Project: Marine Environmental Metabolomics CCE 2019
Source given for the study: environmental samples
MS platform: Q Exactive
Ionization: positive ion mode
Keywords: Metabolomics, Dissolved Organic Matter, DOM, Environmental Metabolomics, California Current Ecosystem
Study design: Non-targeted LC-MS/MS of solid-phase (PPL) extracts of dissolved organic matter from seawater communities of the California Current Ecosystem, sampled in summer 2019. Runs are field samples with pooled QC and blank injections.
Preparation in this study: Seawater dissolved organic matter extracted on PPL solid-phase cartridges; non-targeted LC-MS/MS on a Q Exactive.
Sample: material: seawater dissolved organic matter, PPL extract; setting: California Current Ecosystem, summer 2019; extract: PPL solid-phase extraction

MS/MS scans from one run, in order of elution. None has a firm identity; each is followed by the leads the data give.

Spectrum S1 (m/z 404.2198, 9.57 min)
peak_mz: 93.0704 abundance: 120 annotation: C7H9+ / peak_mz: 95.0861 abundance: 144 annotation: C7H11+ /
peak_mz: 121.1015 abundance: 112 annotation: C9H13+ / peak_mz: 159.1171 abundance: 139 annotation: C12H15+ /
peak_mz: 175.0155 abundance: 386 annotation: C8H8KO2+ / peak_mz: 275.0680 abundance: 152 annotation: C13H16KO4+ loss of C8H19N /
peak_mz: 323.2013 abundance: 142 annotation: C20H30KN+• / peak_mz: 331.1304 abundance: 999 /
peak_mz: 341.1752 abundance: 111 / peak_mz: 341.2118 abundance: 169 annotation: C20H32KNO+• /
peak_mz: 351.1962 abundance: 130 annotation: C21H30KNO+• / peak_mz: 369.2072 abundance: 344 annotation: C21H32KNO2+• /
peak_mz: 387.1873 abundance: 250 / peak_mz: 387.2175 abundance: 203 annotation: C21H34KNO3+•
Interpretation: Ion formula probably C21H35KNO4+. Another ion of the same compound would help confirm this.

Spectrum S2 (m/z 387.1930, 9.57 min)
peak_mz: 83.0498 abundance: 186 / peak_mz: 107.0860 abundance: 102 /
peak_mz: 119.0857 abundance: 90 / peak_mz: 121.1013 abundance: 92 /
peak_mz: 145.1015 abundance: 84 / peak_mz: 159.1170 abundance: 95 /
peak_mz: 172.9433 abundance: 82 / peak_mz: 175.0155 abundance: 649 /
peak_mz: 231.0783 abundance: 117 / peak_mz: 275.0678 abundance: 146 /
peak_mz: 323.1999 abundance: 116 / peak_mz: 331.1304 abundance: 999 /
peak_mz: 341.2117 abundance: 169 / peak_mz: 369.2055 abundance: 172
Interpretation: Ion formula probably C21H32KO4+. A better scan would help confirm this.

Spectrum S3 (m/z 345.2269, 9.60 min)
peak_mz: 81.0705 abundance: 425 annotation: C6H9+ / peak_mz: 91.0547 abundance: 451 annotation: C7H7+ /
peak_mz: 95.0860 abundance: 449 annotation: C7H11+ / peak_mz: 101.0602 abundance: 924 annotation: C5H9O2+ /
peak_mz: 107.0859 abundance: 430 annotation: C8H11+ / peak_mz: 111.0444 abundance: 979 annotation: C6H7O2+ /
peak_mz: 121.1014 abundance: 425 annotation: C9H13+ / peak_mz: 129.0549 abundance: 999 annotation: C6H9O3+ /
peak_mz: 147.0652 abundance: 523 annotation: C6H11O4+ loss of C12H22O2 / peak_mz: 163.1483 abundance: 661 annotation: C12H19+ loss of C6H14O6 /
peak_mz: 181.1586 abundance: 558 annotation: C12H21O+ loss of C6H12O5 / peak_mz: 199.1696 abundance: 390 annotation: C12H23O2+ loss of C6H10O4 /
peak_mz: 277.2166 abundance: 507 / peak_mz: 327.1956 abundance: 367
Interpretation: C18H33O6+; most likely C18H32O6 as [M+H]+. No structure assigned.

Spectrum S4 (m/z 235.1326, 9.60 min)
peak_mz: 105.0703 abundance: 23 annotation: C8H9+ loss of C6H10O3 / peak_mz: 119.0854 abundance: 26 annotation: C9H11+ loss of C5H8O3 /
peak_mz: 133.1012 abundance: 22 annotation: C10H13+ loss of C4H6O3 / peak_mz: 151.0754 abundance: 58 annotation: C9H11O2+ loss of C5H8O /
peak_mz: 161.0597 abundance: 117 annotation: C10H9O2+ loss of C4H10O / peak_mz: 162.0676 abundance: 35 annotation: C10H10O2+• /
peak_mz: 175.0754 abundance: 51 annotation: C11H11O2+ loss of C3H8O / peak_mz: 175.1117 abundance: 50 annotation: C12H15O+ loss of C2H4O2 /
peak_mz: 179.0702 abundance: 71 annotation: C10H11O3+ loss of C4H8 / peak_mz: 189.1276 abundance: 67 annotation: C13H17O+ loss of CH2O2 /
peak_mz: 193.0854 abundance: 40 / peak_mz: 207.1377 abundance: 29 annotation: C13H19O2+ loss of CO /
peak_mz: 217.1221 abundance: 107 annotation: C14H17O2+ loss of H2O / peak_mz: 235.1327 abundance: 999 annotation: precursor
Interpretation: C14H19O3+; most likely C14H18O3 as [M+H]+. No structure assigned.

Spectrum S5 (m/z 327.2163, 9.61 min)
peak_mz: 81.0705 abundance: 325 annotation: C6H9+ / peak_mz: 85.1018 abundance: 999 annotation: C6H13+ /
peak_mz: 91.0547 abundance: 636 annotation: C7H7+ / peak_mz: 93.0705 abundance: 358 annotation: C7H9+ /
peak_mz: 95.0859 abundance: 466 annotation: C7H11+ / peak_mz: 107.0860 abundance: 311 annotation: C8H11+ /
peak_mz: 113.0964 abundance: 794 annotation: C7H13O+ / peak_mz: 121.1014 abundance: 592 annotation: C9H13+ /
peak_mz: 149.0962 abundance: 287 annotation: C10H13O+ loss of C8H18O4 / peak_mz: 165.1270 abundance: 291 annotation: C11H17O+ loss of C7H14O4 /
peak_mz: 183.1380 abundance: 422 annotation: C11H19O2+ loss of C7H12O3 / peak_mz: 277.2162 abundance: 881 /
peak_mz: 295.2263 abundance: 477 / peak_mz: 309.2419 abundance: 314
Interpretation: Ion formula probably C18H31O5+. A better scan would help confirm this.

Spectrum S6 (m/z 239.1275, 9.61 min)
peak_mz: 95.0860 abundance: 147 annotation: C7H11+ loss of C6H8O4 / peak_mz: 107.0859 abundance: 353 annotation: C8H11+ loss of C5H8O4 /
peak_mz: 109.1017 abundance: 171 annotation: C8H13+ loss of C5H6O4 / peak_mz: 123.0809 abundance: 130 annotation: C8H11O+ loss of C5H8O3 /
peak_mz: 133.1010 abundance: 257 annotation: C10H13+ loss of C3H6O4 / peak_mz: 137.0600 abundance: 245 annotation: C8H9O2+ loss of C5H10O2 /
peak_mz: 147.1171 abundance: 163 annotation: C11H15+ loss of C2H4O4 / peak_mz: 149.1327 abundance: 205 annotation: C11H17+ loss of C2H2O4 /
peak_mz: 165.0551 abundance: 286 annotation: C9H9O3+ loss of C4H10O / peak_mz: 165.0908 abundance: 218 annotation: C10H13O2+ loss of C3H6O2 /
peak_mz: 193.1223 abundance: 539 annotation: C12H17O2+ loss of CH2O2 / peak_mz: 203.1806 abundance: 128 /
peak_mz: 221.1171 abundance: 999 annotation: C13H17O3+ loss of H2O / peak_mz: 239.1282 abundance: 287 annotation: precursor
Interpretation: C13H19O4+; most likely C13H18O4 as [M+H]+. No structure assigned. A better scan would help confirm this.

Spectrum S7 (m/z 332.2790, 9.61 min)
peak_mz: 81.0706 abundance: 91 annotation: C6H9+ / peak_mz: 83.0861 abundance: 200 annotation: C6H11+ /
peak_mz: 93.0703 abundance: 174 annotation: C7H9+ / peak_mz: 95.0860 abundance: 487 annotation: C7H11+ /
peak_mz: 97.0653 abundance: 90 annotation: C6H9O+ / peak_mz: 107.0859 abundance: 295 annotation: C8H11+ /
peak_mz: 109.1014 abundance: 283 annotation: C8H13+ / peak_mz: 121.1014 abundance: 282 annotation: C9H13+ /
peak_mz: 135.1169 abundance: 999 annotation: C10H15+ loss of C8H23NO4 / peak_mz: 149.1324 abundance: 118 annotation: C11H17+ loss of C7H21NO4 /
peak_mz: 153.1274 abundance: 231 annotation: C10H17O+ loss of C8H21NO3 / peak_mz: 191.1794 abundance: 319 /
peak_mz: 209.1897 abundance: 96 / peak_mz: 315.1960 abundance: 132
Interpretation: C18H38NO4+; most likely C18H34O4 as [M+NH4]+. No structure assigned.
Possible structures for C18H34O4 [M+NH4]+ (probability): 29% CC(C)CC(C)(C#CC(C)(CC(C)C)OCCO)OCCO; 71% not listed

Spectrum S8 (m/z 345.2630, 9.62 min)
peak_mz: 81.0705 abundance: 326 annotation: C6H9+ / peak_mz: 85.1018 abundance: 543 annotation: C6H13+ /
peak_mz: 93.0704 abundance: 298 annotation: C7H9+ / peak_mz: 95.0861 abundance: 390 annotation: C7H11+ /
peak_mz: 107.0859 abundance: 330 annotation: C8H11+ / peak_mz: 113.0965 abundance: 562 annotation: C7H13O+ /
peak_mz: 121.1014 abundance: 447 annotation: C9H13+ / peak_mz: 125.0964 abundance: 284 annotation: C8H13O+ /
peak_mz: 139.1117 abundance: 409 annotation: C9H15O+ / peak_mz: 183.1381 abundance: 262 annotation: C11H19O2+ loss of C8H18O3 /
peak_mz: 185.1173 abundance: 258 annotation: C10H17O3+ loss of C9H20O2 / peak_mz: 277.2162 abundance: 999 annotation: C18H29O2+ loss of CH8O3 /
peak_mz: 295.2265 abundance: 656 / peak_mz: 309.2424 abundance: 309
Interpretation: Tentatively the lipid FA 18:1;O3 methyl ester (C19H36O5, [M+H]+).

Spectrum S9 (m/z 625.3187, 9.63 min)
peak_mz: 95.0862 abundance: 98 annotation: C7H11+ / peak_mz: 101.0173 abundance: 63 /
peak_mz: 107.0863 abundance: 124 annotation: C8H11+ / peak_mz: 119.8700 abundance: 75 /
peak_mz: 125.0963 abundance: 104 annotation: C8H13O+ / peak_mz: 181.1232 abundance: 80 annotation: C11H17O2+ /
peak_mz: 184.0734 abundance: 69 annotation: C9H12O4+• / peak_mz: 211.0940 abundance: 148 annotation: C9H16NaO4+ /
peak_mz: 278.0299 abundance: 67 / peak_mz: 343.7107 abundance: 69 /
peak_mz: 347.0716 abundance: 59 / peak_mz: 437.2160 abundance: 300 annotation: C21H34NaO8+ loss of C9H16O4 /
peak_mz: 625.3214 abundance: 999 annotation: precursor
Interpretation: Ion formula probably C30H50NaO12+.

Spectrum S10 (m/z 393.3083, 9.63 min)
peak_mz: 93.0705 abundance: 7 / peak_mz: 95.0860 abundance: 13 /
peak_mz: 107.0855 abundance: 7 / peak_mz: 109.1018 abundance: 10 /
peak_mz: 119.0858 abundance: 9 / peak_mz: 126.0528 abundance: 425 annotation: C4H9NNaO2+ /
peak_mz: 142.9386 abundance: 12 / peak_mz: 159.1176 abundance: 7 /
peak_mz: 171.1178 abundance: 7 / peak_mz: 268.2634 abundance: 252 annotation: C17H34NO+ loss of C4H8NNaO2 /
peak_mz: 290.2454 abundance: 433 annotation: C17H33NNaO+ loss of C4H9NO2 / peak_mz: 311.1263 abundance: 8 /
peak_mz: 335.3032 abundance: 567 / peak_mz: 393.3088 abundance: 999 annotation: precursor
Interpretation: Ion formula probably C21H42N2NaO3+. Likely class: Carboxylic acids and derivatives.

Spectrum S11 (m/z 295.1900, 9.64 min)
peak_mz: 83.0861 abundance: 106 annotation: C6H11+ / peak_mz: 85.0290 abundance: 740 annotation: C4H5O2+ /
peak_mz: 101.0237 abundance: 314 annotation: C4H5O3+ loss of C13H22O / peak_mz: 133.1013 abundance: 129 annotation: C10H13+ loss of C7H14O4 /
peak_mz: 139.1118 abundance: 209 annotation: C9H15O+ loss of C8H12O3 / peak_mz: 161.0961 abundance: 111 annotation: C11H13O+ loss of C6H14O3 /
peak_mz: 165.0547 abundance: 105 annotation: C9H9O3+ loss of C8H18O / peak_mz: 175.1118 abundance: 304 annotation: C12H15O+ loss of C5H12O3 /
peak_mz: 179.1066 abundance: 89 annotation: C11H15O2+ loss of C6H12O2 / peak_mz: 193.1224 abundance: 291 annotation: C12H17O2+ loss of C5H10O2 /
peak_mz: 203.1068 abundance: 132 / peak_mz: 221.1172 abundance: 999 annotation: C13H17O3+ loss of C4H10O /
peak_mz: 239.1277 abundance: 220 annotation: C13H19O4+ loss of C4H8 / peak_mz: 295.1916 abundance: 218 annotation: precursor
Interpretation: C17H27O4+; most likely C17H26O4 as [M+H]+. No structure assigned.

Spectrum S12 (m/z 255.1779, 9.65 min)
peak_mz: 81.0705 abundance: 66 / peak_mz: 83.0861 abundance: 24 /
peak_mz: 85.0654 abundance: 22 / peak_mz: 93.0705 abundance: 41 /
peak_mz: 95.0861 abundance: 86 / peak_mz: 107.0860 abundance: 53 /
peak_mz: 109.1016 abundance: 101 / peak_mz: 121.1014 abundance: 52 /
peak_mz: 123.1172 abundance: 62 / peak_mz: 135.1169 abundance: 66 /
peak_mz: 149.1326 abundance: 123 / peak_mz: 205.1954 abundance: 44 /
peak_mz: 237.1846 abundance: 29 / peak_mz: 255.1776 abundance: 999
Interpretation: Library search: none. Ranked ion formulas (unconfirmed): C15H27OS+ 0.59. If C15H27OS+: fragments: 205.1954 C15H25+, 149.1326 C11H17+, 135.1169 C10H15+, 123.1172 C9H15+, 121.1014 C9H13+, 109.1016 C8H13+, 107.0860 C8H11+, 95.0861 C7H11+, 93.0705 C7H9+, 85.0654 C5H9O+, 83.0861 C6H11+, 81.0705 C6H9+.

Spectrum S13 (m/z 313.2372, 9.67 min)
peak_mz: 81.0704 abundance: 228 annotation: C6H9+ / peak_mz: 83.0861 abundance: 219 annotation: C6H11+ /
peak_mz: 95.0860 abundance: 454 annotation: C7H11+ / peak_mz: 107.0860 abundance: 263 annotation: C8H11+ /
peak_mz: 109.1016 abundance: 999 annotation: C8H13+ / peak_mz: 111.0445 abundance: 340 annotation: C6H7O2+ /
peak_mz: 115.0756 abundance: 306 annotation: C6H11O2+ loss of C12H22O2 / peak_mz: 123.1171 abundance: 330 annotation: C9H15+ loss of C9H18O4 /
peak_mz: 135.1169 abundance: 298 annotation: C10H15+ loss of C8H18O4 / peak_mz: 149.1325 abundance: 252 annotation: C11H17+ loss of C7H16O4 /
peak_mz: 231.2104 abundance: 210 / peak_mz: 267.1745 abundance: 210 /
peak_mz: 268.2637 abundance: 398 / peak_mz: 295.1696 abundance: 229
Interpretation: C18H33O4+; most likely C18H32O4 as [M+H]+. No structure assigned.

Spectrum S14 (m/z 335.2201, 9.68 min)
peak_mz: 81.0704 abundance: 72 annotation: C6H9+ / peak_mz: 95.0861 abundance: 95 annotation: C7H11+ /
peak_mz: 119.0856 abundance: 68 annotation: C9H11+ / peak_mz: 159.1169 abundance: 76 annotation: C12H15+ loss of C6H17NaO4 /
peak_mz: 171.1165 abundance: 71 annotation: C13H15+ loss of C5H17NaO4 / peak_mz: 173.1328 abundance: 80 annotation: C13H17+ loss of C5H15NaO4 /
peak_mz: 185.1537 abundance: 999 annotation: C11H21O2+ loss of C7H11NaO2 / peak_mz: 247.2033 abundance: 86 annotation: C15H28NaO+ loss of C3H4O3 /
peak_mz: 257.1536 abundance: 72 / peak_mz: 261.1854 abundance: 72 annotation: C17H25O2+ loss of CH7NaO2 /
peak_mz: 271.1692 abundance: 67 / peak_mz: 317.1735 abundance: 102 /
peak_mz: 317.2105 abundance: 171 annotation: C18H30NaO3+ loss of H2O / peak_mz: 335.2202 abundance: 491 annotation: precursor
Interpretation: Ion formula probably C18H32NaO4+. Another ion of the same compound would help confirm this.

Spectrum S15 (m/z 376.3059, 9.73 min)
peak_mz: 83.0861 abundance: 175 annotation: C6H11+ / peak_mz: 93.0705 abundance: 101 annotation: C7H9+ /
peak_mz: 95.0861 abundance: 111 annotation: C7H11+ / peak_mz: 107.0859 abundance: 238 annotation: C8H11+ /
peak_mz: 109.1015 abundance: 101 annotation: C8H13+ / peak_mz: 113.0603 abundance: 57 annotation: C6H9O2+ /
peak_mz: 119.0859 abundance: 64 annotation: C9H11+ / peak_mz: 121.1015 abundance: 230 annotation: C9H13+ /
peak_mz: 125.0963 abundance: 61 annotation: C8H13O+ / peak_mz: 135.1170 abundance: 999 annotation: C10H15+ /
peak_mz: 149.1326 abundance: 112 annotation: C11H17+ / peak_mz: 153.1275 abundance: 68 annotation: C10H17O+ /
peak_mz: 191.1795 abundance: 348 annotation: C14H23+ loss of C6H19NO5 / peak_mz: 209.1900 abundance: 60
Interpretation: C20H42NO5+; most likely C20H38O5 as [M+NH4]+. No structure assigned.

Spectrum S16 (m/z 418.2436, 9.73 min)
peak_mz: 83.0498 abundance: 46 annotation: C5H7O+ / peak_mz: 101.0601 abundance: 92 annotation: C5H9O2+ /
peak_mz: 111.0443 abundance: 253 annotation: C6H7O2+ / peak_mz: 129.0547 abundance: 172 annotation: C6H9O3+ /
peak_mz: 137.0961 abundance: 17 / peak_mz: 147.0652 abundance: 65 annotation: C6H11O4+ /
peak_mz: 165.0909 abundance: 23 / peak_mz: 183.1015 abundance: 73 annotation: C10H15O3+ /
peak_mz: 201.1121 abundance: 649 annotation: C10H17O4+ / peak_mz: 255.1590 abundance: 60 annotation: C14H23O4+ loss of C6H13NO4 /
peak_mz: 273.1693 abundance: 79 / peak_mz: 401.2170 abundance: 999
Interpretation: Ion formula C20H36NO8+; adduct and structure open. Likely class: Carboxylic acids and derivatives.

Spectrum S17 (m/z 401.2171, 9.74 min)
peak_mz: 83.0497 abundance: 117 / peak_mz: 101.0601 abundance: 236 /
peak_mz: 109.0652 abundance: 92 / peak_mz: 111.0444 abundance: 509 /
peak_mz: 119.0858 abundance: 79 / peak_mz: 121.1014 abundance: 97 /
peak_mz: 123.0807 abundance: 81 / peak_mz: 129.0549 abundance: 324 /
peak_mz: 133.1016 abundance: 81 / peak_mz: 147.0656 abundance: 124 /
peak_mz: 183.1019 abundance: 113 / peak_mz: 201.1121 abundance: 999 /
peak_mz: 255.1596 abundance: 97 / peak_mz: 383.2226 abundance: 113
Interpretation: The ion at 201.1121 would be the monomer if this is a proton-bound dimer. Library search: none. No formula scored well. Small ions: 147.0656 C6H11O4+, 133.1016 C10H13+, 129.0549 C6H9O3+, 123.0807 C8H11O+, 121.1014 C9H13+, 119.0858 C9H11+, 111.0444 C6H7O2+, 109.0652 C7H9O+, 101.0601 C5H9O2+, 83.0497 C5H7O+.

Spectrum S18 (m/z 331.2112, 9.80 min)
peak_mz: 81.0706 abundance: 265 annotation: C6H9+ / peak_mz: 95.0861 abundance: 230 annotation: C7H11+ /
peak_mz: 105.0339 abundance: 999 annotation: C7H5O+ / peak_mz: 107.0860 abundance: 276 annotation: C8H11+ /
peak_mz: 111.0446 abundance: 265 annotation: C6H7O2+ / peak_mz: 119.0855 abundance: 233 annotation: C9H11+ /
peak_mz: 121.1012 abundance: 251 annotation: C9H13+ / peak_mz: 129.0546 abundance: 295 annotation: C6H9O3+ /
peak_mz: 225.1641 abundance: 215 / peak_mz: 267.1744 abundance: 238 /
peak_mz: 285.1849 abundance: 487 / peak_mz: 295.1697 abundance: 230 /
peak_mz: 312.9862 abundance: 690 / peak_mz: 313.1798 abundance: 555
Interpretation: C17H31O6+; most likely C17H30O6 as [M+H]+. No structure assigned. Likely class: Fatty Acyls. A better scan would help confirm this.

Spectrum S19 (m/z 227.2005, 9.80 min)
peak_mz: 81.0705 abundance: 62 annotation: C6H9+ loss of C8H18O2 / peak_mz: 83.0861 abundance: 33 annotation: C6H11+ loss of C8H16O2 /
peak_mz: 93.0704 abundance: 26 annotation: C7H9+ loss of C7H18O2 / peak_mz: 95.0860 abundance: 116 annotation: C7H11+ loss of C7H16O2 /
peak_mz: 97.1015 abundance: 24 annotation: C7H13+ loss of C7H14O2 / peak_mz: 107.0860 abundance: 44 annotation: C8H11+ loss of C6H16O2 /
peak_mz: 109.1015 abundance: 83 annotation: C8H13+ loss of C6H14O2 / peak_mz: 121.1014 abundance: 51 annotation: C9H13+ loss of C5H14O2 /
peak_mz: 123.1170 abundance: 40 annotation: C9H15+ loss of C5H12O2 / peak_mz: 135.1167 abundance: 45 /
peak_mz: 149.1326 abundance: 34 annotation: C11H17+ loss of C3H10O2 / peak_mz: 151.1484 abundance: 35 annotation: C11H19+ loss of C3H8O2 /
peak_mz: 191.1795 abundance: 35 annotation: C14H23+ loss of 2 H2O / peak_mz: 227.2004 abundance: 999 annotation: precursor
Interpretation: C14H27O2+; most likely C14H26O2 as [M+H]+. No structure assigned.
Possible structures for C14H26O2 [M+H]+ (probability): 12% 14-hydroxytetradec-9-en-2-one, CC(=O)CCCCCCC=CCCCCO; 88% not listed

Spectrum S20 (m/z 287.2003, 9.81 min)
peak_mz: 145.1015 abundance: 57 annotation: C11H13+ loss of C8H14O2 / peak_mz: 157.1012 abundance: 64 annotation: C12H13+ loss of C7H14O2 /
peak_mz: 159.1166 abundance: 60 annotation: C12H15+ loss of C7H12O2 / peak_mz: 165.1276 abundance: 64 annotation: C11H17O+ loss of C8H10O /
peak_mz: 171.1169 abundance: 68 annotation: C13H15+ loss of C6H12O2 / peak_mz: 185.1326 abundance: 56 annotation: C14H17+ loss of C5H10O2 /
peak_mz: 213.1628 abundance: 62 / peak_mz: 227.1431 abundance: 105 annotation: C16H19O+ loss of C3H8O /
peak_mz: 227.1788 abundance: 64 / peak_mz: 241.1580 abundance: 96 /
peak_mz: 255.1742 abundance: 154 / peak_mz: 257.1898 abundance: 85 annotation: C18H25O+ loss of CH2O /
peak_mz: 269.1537 abundance: 110 / peak_mz: 287.2009 abundance: 999 annotation: precursor
Interpretation: Ion formula C19H27O2+; adduct and structure open.

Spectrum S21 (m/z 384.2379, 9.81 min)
peak_mz: 137.0597 abundance: 150 annotation: C8H9O2+ / peak_mz: 139.0755 abundance: 245 annotation: C8H11O2+ /
peak_mz: 151.1118 abundance: 510 annotation: C10H15O+ / peak_mz: 167.0703 abundance: 381 annotation: C9H11O3+ /
peak_mz: 177.0909 abundance: 245 annotation: C11H13O2+ / peak_mz: 179.1066 abundance: 279 annotation: C11H15O2+ /
peak_mz: 195.1013 abundance: 143 annotation: C11H15O3+ loss of C9H19NO3 / peak_mz: 237.1120 abundance: 612 annotation: C13H17O4+ loss of C7H17NO2 /
peak_mz: 271.1691 abundance: 139 / peak_mz: 275.1642 abundance: 175 annotation: C17H23O3+ loss of C3H11NO3 /
peak_mz: 299.1641 abundance: 422 / peak_mz: 317.1746 abundance: 999 /
peak_mz: 335.1851 abundance: 698 / peak_mz: 349.2024 abundance: 173 annotation: C20H29O5+ loss of H2O + NH3
Interpretation: C20H34NO6+; most likely C20H30O6 as [M+NH4]+. No structure assigned.

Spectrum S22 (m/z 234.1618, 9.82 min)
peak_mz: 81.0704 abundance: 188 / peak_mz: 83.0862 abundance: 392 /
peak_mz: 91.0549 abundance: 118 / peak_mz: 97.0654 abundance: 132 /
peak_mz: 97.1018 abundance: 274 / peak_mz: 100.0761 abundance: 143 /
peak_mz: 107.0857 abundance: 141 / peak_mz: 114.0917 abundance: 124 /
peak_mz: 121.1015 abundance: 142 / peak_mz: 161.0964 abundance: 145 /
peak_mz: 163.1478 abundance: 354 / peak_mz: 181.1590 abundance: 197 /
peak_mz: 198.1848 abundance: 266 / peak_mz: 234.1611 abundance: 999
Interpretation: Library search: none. No formula scored well. Neutral losses: HCl to 198.1848. Small ions: 161.0964 C11H13O+, 121.1015 C9H13+, 114.0917 C6H12NO+, 107.0857 C8H11+, 100.0761 C5H10NO+, 97.1018 C7H13+, 97.0654 C6H9O+, 91.0549 C7H7+, 83.0862 C6H11+, 81.0704 C6H9+. Often a marker: 91.0549 (benzyl or tropylium); isomers are possible.

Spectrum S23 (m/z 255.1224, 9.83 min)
peak_mz: 81.0704 abundance: 105 annotation: C6H9+ loss of C7H10O5 / peak_mz: 95.0860 abundance: 144 annotation: C7H11+ loss of C6H8O5 /
peak_mz: 109.1016 abundance: 177 annotation: C8H13+ loss of C5H6O5 / peak_mz: 115.0393 abundance: 700 annotation: C5H7O3+ loss of C8H12O2 /
peak_mz: 123.0807 abundance: 109 annotation: C8H11O+ loss of C5H8O4 / peak_mz: 137.0961 abundance: 110 annotation: C9H13O+ loss of C4H6O4 /
peak_mz: 149.0963 abundance: 180 annotation: C10H13O+ loss of C3H6O4 / peak_mz: 167.0339 abundance: 421 annotation: C8H7O4+ loss of C5H12O /
peak_mz: 177.0909 abundance: 282 annotation: C11H13O2+ loss of C2H6O3 / peak_mz: 179.1067 abundance: 125 annotation: C11H15O2+ loss of C2H4O3 /
peak_mz: 195.1017 abundance: 409 annotation: C11H15O3+ loss of C2H4O2 / peak_mz: 205.0857 abundance: 194 annotation: C12H13O3+ loss of CH6O2 /
peak_mz: 209.1344 abundance: 104 / peak_mz: 223.0964 abundance: 999 annotation: C12H15O4+ loss of CH4O
Interpretation: C13H19O5+; most likely C13H18O5 as [M+H]+. No structure assigned.

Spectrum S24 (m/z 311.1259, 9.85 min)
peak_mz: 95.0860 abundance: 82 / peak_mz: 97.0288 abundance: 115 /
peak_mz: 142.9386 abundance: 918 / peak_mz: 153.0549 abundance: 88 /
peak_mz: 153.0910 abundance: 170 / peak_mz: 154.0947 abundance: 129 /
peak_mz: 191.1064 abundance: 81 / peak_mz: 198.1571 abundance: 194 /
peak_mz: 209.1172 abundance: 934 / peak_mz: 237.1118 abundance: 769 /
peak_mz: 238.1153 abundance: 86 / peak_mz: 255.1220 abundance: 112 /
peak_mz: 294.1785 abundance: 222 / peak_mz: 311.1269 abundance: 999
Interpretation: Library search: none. No formula scored well. Small ions: 153.0549 C8H9O3+, 97.0288 C5H5O2+, 95.0860 C7H11+.

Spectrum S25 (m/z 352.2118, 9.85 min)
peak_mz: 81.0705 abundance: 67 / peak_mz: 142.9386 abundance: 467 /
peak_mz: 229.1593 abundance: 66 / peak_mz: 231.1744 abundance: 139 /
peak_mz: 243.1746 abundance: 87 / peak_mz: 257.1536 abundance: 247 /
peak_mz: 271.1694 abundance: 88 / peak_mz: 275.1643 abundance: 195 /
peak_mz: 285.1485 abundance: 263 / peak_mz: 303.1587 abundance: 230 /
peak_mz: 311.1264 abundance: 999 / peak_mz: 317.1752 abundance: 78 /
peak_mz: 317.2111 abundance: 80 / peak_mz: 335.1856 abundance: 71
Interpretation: C19H30NO5+; most likely C19H26O5 as [M+NH4]+. No structure assigned. Much of the strong signal is not assigned to this ion.

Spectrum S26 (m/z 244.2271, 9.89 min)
peak_mz: 81.0705 abundance: 127 annotation: C6H9+ loss of C8H21NO2 / peak_mz: 83.0860 abundance: 91 annotation: C6H11+ loss of C8H19NO2 /
peak_mz: 85.1017 abundance: 116 annotation: C6H13+ loss of C8H17NO2 / peak_mz: 95.0860 abundance: 320 annotation: C7H11+ loss of C7H19NO2 /
peak_mz: 109.1015 abundance: 276 annotation: C8H13+ loss of C6H17NO2 / peak_mz: 121.1012 abundance: 57 annotation: C9H13+ loss of C5H17NO2 /
peak_mz: 123.1171 abundance: 63 annotation: C9H15+ loss of C5H15NO2 / peak_mz: 183.1746 abundance: 96 annotation: C12H23O+ loss of C2H7NO /
peak_mz: 198.1362 abundance: 88 / peak_mz: 226.1300 abundance: 57 /
peak_mz: 226.1803 abundance: 55 / peak_mz: 226.2163 abundance: 241 annotation: C14H28NO+ loss of H2O /
peak_mz: 227.2006 abundance: 999 annotation: C14H27O2+ loss of NH3 / peak_mz: 244.2273 abundance: 572 annotation: precursor
Interpretation: [M+H]+ of C14H29NO2; probably N-lauroylethanolamine, CCCCCCCCCCCC(=O)NCCO or a near isomer. Likely class: Organonitrogen compounds.

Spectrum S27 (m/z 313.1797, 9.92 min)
peak_mz: 81.0705 abundance: 259 annotation: C6H9+ / peak_mz: 93.0704 abundance: 209 annotation: C7H9+ /
peak_mz: 95.0860 abundance: 300 annotation: C7H11+ / peak_mz: 107.0858 abundance: 235 annotation: C8H11+ /
peak_mz: 109.0654 abundance: 212 annotation: C7H9O+ / peak_mz: 211.1482 abundance: 444 annotation: C16H19+ loss of C4H6O3 /
peak_mz: 239.1793 abundance: 266 annotation: C18H23+ loss of C2H2O3 / peak_mz: 241.1951 abundance: 590 annotation: C18H25+ loss of C2O3 /
peak_mz: 267.1747 abundance: 343 annotation: C19H23O+ loss of CH2O2 / peak_mz: 268.2634 abundance: 826 /
peak_mz: 277.2160 abundance: 703 / peak_mz: 295.1698 abundance: 298 annotation: C20H23O2+ loss of H2O /
peak_mz: 295.2263 abundance: 694 / peak_mz: 313.1799 abundance: 999 annotation: precursor
Interpretation: Ion formula C20H25O3+; adduct and structure open.

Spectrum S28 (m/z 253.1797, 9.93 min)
peak_mz: 81.0705 abundance: 425 annotation: C6H9+ loss of C9H16O3 / peak_mz: 95.0860 abundance: 577 annotation: C7H11+ loss of C8H14O3 /
peak_mz: 109.1016 abundance: 496 annotation: C8H13+ loss of C7H12O3 / peak_mz: 111.0808 abundance: 533 annotation: C7H11O+ loss of C8H14O2 /
peak_mz: 121.1015 abundance: 318 annotation: C9H13+ loss of C6H12O3 / peak_mz: 141.0547 abundance: 338 annotation: C7H9O3+ loss of C8H16 /
peak_mz: 151.0753 abundance: 633 annotation: C9H11O2+ loss of C6H14O / peak_mz: 165.0701 abundance: 404 /
peak_mz: 167.1066 abundance: 776 annotation: C10H15O2+ loss of C5H10O / peak_mz: 169.0861 abundance: 577 annotation: C9H13O3+ loss of C6H12 /
peak_mz: 179.0857 abundance: 999 / peak_mz: 197.1174 abundance: 572 annotation: C11H17O3+ loss of C4H8 /
peak_mz: 207.1382 abundance: 339 annotation: C13H19O2+ loss of C2H6O / peak_mz: 211.1322 abundance: 617
Interpretation: C15H25O3+; most likely C15H24O3 as [M+H]+. No structure assigned.

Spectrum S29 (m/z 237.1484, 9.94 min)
peak_mz: 119.0862 abundance: 81 annotation: C9H11+ loss of C5H10O3 / peak_mz: 123.0806 abundance: 73 annotation: C8H11O+ loss of C6H10O2 /
peak_mz: 127.0753 abundance: 124 annotation: C7H11O2+ loss of C7H10O / peak_mz: 135.0806 abundance: 132 annotation: C9H11O+ loss of C5H10O2 /
peak_mz: 149.0959 abundance: 74 annotation: C10H13O+ loss of C4H8O2 / peak_mz: 153.0911 abundance: 370 annotation: C9H13O2+ loss of C5H8O /
peak_mz: 161.1326 abundance: 103 annotation: C12H17+ loss of C2H4O3 / peak_mz: 173.1327 abundance: 139 annotation: C13H17+ loss of CH2O2 + H2O /
peak_mz: 175.1482 abundance: 127 annotation: C13H19+ loss of CH2O3 / peak_mz: 191.1431 abundance: 90 annotation: C13H19O+ loss of CH2O2 /
peak_mz: 201.1642 abundance: 98 / peak_mz: 209.1534 abundance: 182 annotation: C13H21O2+ loss of CO /
peak_mz: 219.1380 abundance: 260 annotation: C14H19O2+ loss of H2O / peak_mz: 237.1482 abundance: 999 annotation: precursor
Interpretation: C14H21O3+; most likely C14H20O3 as [M+H]+. No structure assigned.
